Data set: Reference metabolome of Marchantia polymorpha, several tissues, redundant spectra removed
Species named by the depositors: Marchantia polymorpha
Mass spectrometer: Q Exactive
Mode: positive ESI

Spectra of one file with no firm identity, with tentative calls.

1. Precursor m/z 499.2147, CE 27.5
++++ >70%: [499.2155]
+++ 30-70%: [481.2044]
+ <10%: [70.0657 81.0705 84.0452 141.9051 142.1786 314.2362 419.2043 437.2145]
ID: Precursor loses H2O to 481.2044. Low-mass fragments fit 81.0705 C6H9+, 70.0657 C4H8N+.

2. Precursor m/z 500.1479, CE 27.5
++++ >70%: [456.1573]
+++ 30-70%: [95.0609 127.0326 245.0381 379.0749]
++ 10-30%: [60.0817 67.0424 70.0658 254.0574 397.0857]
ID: Low-mass fragments fit 95.0609 C5H7N2+, 70.0658 C4H8N+.

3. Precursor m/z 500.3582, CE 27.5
++++ >70%: [67.0550 [C5H7+] 81.0705 [C6H9+] 89.0602 95.0860 [C7H11+] 151.0961 [C6H15O4+]]
+++ 30-70%: [93.0704 [C7H9+] 109.1013 [C8H13+] 133.0862]
++ 10-30%: [79.0548 [C6H7+] 107.0858 [C8H11+]]
ID: Ion formula probably C27H50NO7+. Confidence 0.83.

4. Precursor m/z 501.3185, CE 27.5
++++ >70%: [501.3177 [C28H46NaO6+ (precursor)]]
++ 10-30%: [195.0996 [C9H16NaO3+]]
+ <10%: [59.0636 67.0549 [C5H7+] 95.0861 [C7H11+] 121.9356 169.1347 224.8315]
ID: Ion formula probably C28H46NaO6+. Confidence 0.72.
Possible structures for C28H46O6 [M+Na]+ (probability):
0.12 CCC(OC)C(C)C1OC1C(O)C(C)C=CC=C(C)C1OC(=O)CC(O)CCCCC=CC1C
0.03 CC(=O)OC1CCC(C)(C2CCC3(C)C(C(C)CCCC(C)C)CCC3C2CC(=O)O)C(=O)O1
0.85 other

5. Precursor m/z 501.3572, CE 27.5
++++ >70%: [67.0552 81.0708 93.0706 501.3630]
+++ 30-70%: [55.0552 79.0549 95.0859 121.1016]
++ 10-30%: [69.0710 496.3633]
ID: Low-mass fragments fit 121.1016 C9H13+, 95.0859 C7H11+, 93.0706 C7H9+, 79.0549 C6H7+.

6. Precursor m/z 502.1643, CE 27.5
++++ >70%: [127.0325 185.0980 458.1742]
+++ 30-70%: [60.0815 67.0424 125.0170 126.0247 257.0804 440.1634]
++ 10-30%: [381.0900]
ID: No annotation.

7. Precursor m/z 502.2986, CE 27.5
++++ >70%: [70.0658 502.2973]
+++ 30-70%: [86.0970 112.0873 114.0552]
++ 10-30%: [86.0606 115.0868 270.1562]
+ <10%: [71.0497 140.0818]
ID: Low-mass fragments fit 140.0818 C6H10N3O+, 115.0868 C5H11N2O+, 114.0552 C5H8NO2+, 112.0873 C5H10N3+, 86.0970 C5H12N+, 86.0606 C4H8NO+, 71.0497 C4H7O+, 70.0658 C4H8N+.

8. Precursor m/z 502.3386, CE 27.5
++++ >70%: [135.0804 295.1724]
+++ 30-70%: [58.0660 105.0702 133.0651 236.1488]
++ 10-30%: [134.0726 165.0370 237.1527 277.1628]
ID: Low-mass fragments fit 135.0804 C9H11O+, 105.0702 C8H9+.

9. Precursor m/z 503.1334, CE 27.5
++++ >70%: [467.1123 [C28H19O7+]]
++ 10-30%: [107.0496 [C7H7O+] 239.0687 503.1330 [C28H23O9+ (precursor)]]
+ <10%: [143.0488 [C10H7O+] 171.0442 [C11H7O2+] 198.0678 199.0392 [C12H7O3+] 211.0753 [C14H11O2+] 241.0485]
ID: Ion formula probably C28H23O9+. Confidence 0.80.

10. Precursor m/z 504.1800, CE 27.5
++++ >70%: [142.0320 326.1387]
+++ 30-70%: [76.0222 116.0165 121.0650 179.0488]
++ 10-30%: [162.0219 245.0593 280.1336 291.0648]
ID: Low-mass fragments fit 121.0650 C8H9O+. Ranked ion formulas (unconfirmed): C24H30N3O7S+ 0.43.

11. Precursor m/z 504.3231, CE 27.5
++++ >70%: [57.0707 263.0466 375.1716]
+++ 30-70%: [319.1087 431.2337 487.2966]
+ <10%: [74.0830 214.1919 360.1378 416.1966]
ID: [M+NH4]+ of C29H43O4P; best candidate, uncertain: CC(C)(C)c1cc2c(c(C(C)(C)C)c1)OP(=O)(O)Oc1c(cc(C(C)(C)C)cc1C(C)(C)C)C2.

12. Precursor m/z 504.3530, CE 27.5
++++ >70%: [89.0602 [C4H9O2+] 121.0651 [C8H9O+]]
+++ 30-70%: [69.0705 [C5H9+] 93.0704 [C7H9+] 111.1173 [C8H15+] 133.0648 [C9H9O+] 133.0861 [C6H13O3+] 175.1118 [C12H15O+]]
++ 10-30%: [130.0866 275.2012 [C18H27O2+]]
ID: Ion formula probably C26H50NO8+. Confidence 0.66.

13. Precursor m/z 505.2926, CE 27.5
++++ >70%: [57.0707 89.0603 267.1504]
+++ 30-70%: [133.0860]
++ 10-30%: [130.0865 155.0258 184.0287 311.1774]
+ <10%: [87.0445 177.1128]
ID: Low-mass fragments fit 133.0860 C6H13O3+, 130.0865 C6H12NO2+, 89.0603 C4H9O2+, 87.0445 C4H7O2+.

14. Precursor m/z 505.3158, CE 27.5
++++ >70%: [177.0544 [C10H9O3+]]
++ 10-30%: [117.0339 [C8H5O+] 145.0283 [C9H5O2+] 186.0554]
+ <10%: [67.0544 149.0596 [C9H9O2+] 164.0205 351.9807 355.2026 493.4278]
ID: Ion formula probably C29H45O7+. Confidence 0.54.
Possible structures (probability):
0.06 COc1cc(C=CC(=O)OCCCCCCCCCCCCCCC2C(=O)OC(C)C2O)ccc1O as [M+H]+ (in silico)
0.06 COc1cc(C=CC(=O)OCCCCCCCCCCCCCCCC(=O)OC(CO)CO)ccc1O as [M+H-H2O]+
0.88 other

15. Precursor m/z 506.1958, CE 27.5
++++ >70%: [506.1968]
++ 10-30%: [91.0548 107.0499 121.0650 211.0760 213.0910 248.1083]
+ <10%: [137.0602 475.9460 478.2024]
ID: Precursor loses CO to 478.2024. Ranked ion formulas (unconfirmed): C32H28NO5+ 0.68. If C32H28NO5+: main product ions: 478.2024 C31H28NO4+, 248.1083 C17H14NO+, 213.0910 C14H13O2+, 211.0760 C14H11O2+, 137.0602 C8H9O2+, 121.0650 C8H9O+, 107.0499 C7H7O+, 91.0548 C7H7+.

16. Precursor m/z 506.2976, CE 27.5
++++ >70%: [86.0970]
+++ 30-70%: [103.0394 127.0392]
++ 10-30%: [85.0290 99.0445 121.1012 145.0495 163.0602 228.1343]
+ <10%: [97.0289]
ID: Low-mass fragments fit 127.0392 C6H7O3+, 121.1012 C9H13+, 103.0394 C4H7O3+, 99.0445 C5H7O2+, 97.0289 C5H5O2+, 86.0970 C5H12N+, 85.0290 C4H5O2+.

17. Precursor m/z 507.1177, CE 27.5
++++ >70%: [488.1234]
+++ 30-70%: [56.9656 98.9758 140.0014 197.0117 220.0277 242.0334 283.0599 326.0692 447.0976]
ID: Precursor loses C2H4O2 to 447.0976.

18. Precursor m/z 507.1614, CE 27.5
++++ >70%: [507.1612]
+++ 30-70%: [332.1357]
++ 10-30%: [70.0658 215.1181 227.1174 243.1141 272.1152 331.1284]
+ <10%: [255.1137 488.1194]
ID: Low-mass fragments fit 70.0658 C4H8N+.

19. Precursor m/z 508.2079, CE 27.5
++++ >70%: [307.1070]
+++ 30-70%: [339.1336 476.1814 [C26H26N3O6+]]
++ 10-30%: [148.0757 [C9H10NO+] 160.0386 172.0391 [C10H6NO2+] 190.0496 [C10H8NO3+] 204.0659 [C11H10NO3+] 279.1121 325.1186 [C18H17N2O4+]]
ID: Ion formula probably C27H30N3O7+. Confidence 0.63.

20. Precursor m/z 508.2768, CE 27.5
++++ >70%: [86.0970 [C5H12N+]]
+++ 30-70%: [74.0607 [C3H8NO+] 120.0809 [C8H10N+] 166.0863 [C9H12NO2+]]
++ 10-30%: [70.0657 [C4H8N+] 84.0450 [C4H6NO+] 159.0761 [C6H11N2O3+] 185.1300 223.1072 [C9H13N5O2+•] 324.1554 [C15H22N3O5+]]
ID: C24H38N5O7+; most likely C24H37N5O7 as [M+H]+. No structure assigned. Confidence 0.77.

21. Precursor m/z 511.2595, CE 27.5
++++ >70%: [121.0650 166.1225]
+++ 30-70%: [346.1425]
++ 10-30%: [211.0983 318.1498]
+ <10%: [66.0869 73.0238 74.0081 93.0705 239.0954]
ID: Low-mass fragments fit 121.0650 C8H9O+, 93.0705 C7H9+.

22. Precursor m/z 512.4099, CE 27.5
++++ >70%: [222.1484]
+++ 30-70%: [69.0706 [C5H9+] 70.0658 [C4H8N+] 81.0705 [C6H9+] 93.0703 [C7H9+] 95.0860 [C7H11+] 109.1015 [C8H13+] 121.1014 [C9H13+] 256.2635 [C16H34NO+] 283.2632 [C18H35O2+]]
ID: Composition C33H54NO3+; not identified further. Confidence 0.95.

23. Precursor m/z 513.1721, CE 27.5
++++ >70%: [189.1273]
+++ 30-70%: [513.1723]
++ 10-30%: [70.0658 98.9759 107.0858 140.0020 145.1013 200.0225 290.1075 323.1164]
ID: Low-mass fragments fit 145.1013 C11H13+, 107.0858 C8H11+, 70.0658 C4H8N+.

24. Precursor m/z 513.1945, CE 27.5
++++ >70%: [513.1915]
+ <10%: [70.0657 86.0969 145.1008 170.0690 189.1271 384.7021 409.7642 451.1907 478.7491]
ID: Low-mass fragments fit 86.0969 C5H12N+, 70.0657 C4H8N+.

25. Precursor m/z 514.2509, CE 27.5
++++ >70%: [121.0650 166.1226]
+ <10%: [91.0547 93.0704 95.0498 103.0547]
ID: Low-mass fragments fit 166.1226 C10H16NO+, 121.0650 C8H9O+, 93.0704 C7H9+, 91.0547 C7H7+. Ranked ion formulas (unconfirmed): C21H40NO13+ 0.10.

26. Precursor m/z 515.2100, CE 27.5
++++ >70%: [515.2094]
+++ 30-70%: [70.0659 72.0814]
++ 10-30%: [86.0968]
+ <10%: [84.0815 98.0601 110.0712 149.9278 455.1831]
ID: Low-mass fragments fit 110.0712 C5H8N3+, 98.0601 C5H8NO+, 86.0968 C5H12N+, 84.0815 C5H10N+, 72.0814 C4H10N+.

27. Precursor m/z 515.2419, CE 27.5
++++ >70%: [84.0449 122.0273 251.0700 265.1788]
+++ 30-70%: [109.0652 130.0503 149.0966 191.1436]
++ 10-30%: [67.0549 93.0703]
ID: Low-mass fragments fit 149.0966 C10H13O+, 130.0503 C5H8NO3+, 109.0652 C7H9O+, 93.0703 C7H9+, 84.0449 C4H6NO+, 67.0549 C5H7+.

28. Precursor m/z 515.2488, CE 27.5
++++ >70%: [103.0394 [C4H7O3+] 109.0652 [C7H9O+] 127.0391 [C6H7O3+]]
+++ 30-70%: [81.0706 [C6H9+] 85.0290 [C4H5O2+] 99.0445 [C5H7O2+] 145.0495 [C6H9O4+] 191.1429 [C13H19O+] 209.1534 [C13H21O2+]]
++ 10-30%: [163.0604 [C6H11O5+]]
ID: C25H39O11+; most likely C25H38O11 as [M+H]+. No structure assigned. Confidence 0.89.
Possible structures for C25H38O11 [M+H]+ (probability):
0.11 CC1=CC(=O)CC(C)(C)C1C=CC(C)OC1OC(CO)C(O)C(OC(=O)CC(C)(O)CC(=O)O)C1O (in silico)
0.04 CC1=CC(=O)CC(C)(C)C1C=CC(C)OC1OC(COC(=O)CC(C)(O)CC(=O)O)C(O)C(O)C1O (in silico)
0.85 other

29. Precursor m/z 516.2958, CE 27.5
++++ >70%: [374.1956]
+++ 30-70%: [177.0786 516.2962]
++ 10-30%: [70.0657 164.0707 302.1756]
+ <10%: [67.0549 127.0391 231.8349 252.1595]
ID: Low-mass fragments fit 127.0391 C6H7O3+, 70.0657 C4H8N+, 67.0549 C5H7+.

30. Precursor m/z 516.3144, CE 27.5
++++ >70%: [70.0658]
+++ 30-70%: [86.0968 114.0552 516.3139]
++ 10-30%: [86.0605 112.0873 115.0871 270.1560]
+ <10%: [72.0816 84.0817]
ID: Low-mass fragments fit 115.0871 C5H11N2O+, 114.0552 C5H8NO2+, 112.0873 C5H10N3+, 86.0968 C5H12N+, 86.0605 C4H8NO+, 70.0658 C4H8N+.

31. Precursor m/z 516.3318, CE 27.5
++++ >70%: [133.1012 [C10H13+]]
+++ 30-70%: [91.0548 [C7H7+]]
++ 10-30%: [57.0706 [C4H9+] 85.0654 [C5H9O+] 149.0965 [C10H13O+] 171.1019 [C9H15O3+] 189.1122 [C9H17O4+] 236.1497 [C10H22NO5+]]
+ <10%: [153.0909 [C9H13O2+] 311.9557]
ID: C30H46NO6+; most likely C30H42O6 as [M+NH4]+. No structure assigned. Confidence 0.72.

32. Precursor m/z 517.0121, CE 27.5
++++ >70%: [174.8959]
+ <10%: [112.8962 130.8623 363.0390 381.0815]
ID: Reads as inorganic or metal-containing ion. Confidence 0.65.

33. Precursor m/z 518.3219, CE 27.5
++++ >70%: [86.0969 [C5H12N+] 146.9814 [C2H5NaO4P+] 459.2469]
+++ 30-70%: [57.0705 [C4H9+] 71.0861 [C5H11+] 313.2734 518.3217 [C24H50NNaO7P+ (precursor)]]
++ 10-30%: [81.0703 [C6H9+] 95.0859 [C7H11+] 309.7925]
ID: Probably LPC 16:0, C24H50NO7P, as [M+Na]+. Confidence 0.71.

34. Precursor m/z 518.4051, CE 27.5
++++ >70%: [97.1015 [C7H13+] 125.0962 [C8H13O+] 227.1276 [C12H19O4+] 245.1388 [C12H21O5+] 313.2736 [C19H37O3+]]
+++ 30-70%: [55.0550 [C4H7+] 57.0706 [C4H9+] 67.0549 [C5H7+] 83.0860 [C6H11+] 189.1118 [C9H17O4+]]
ID: Ion formula probably C28H56NO7+.
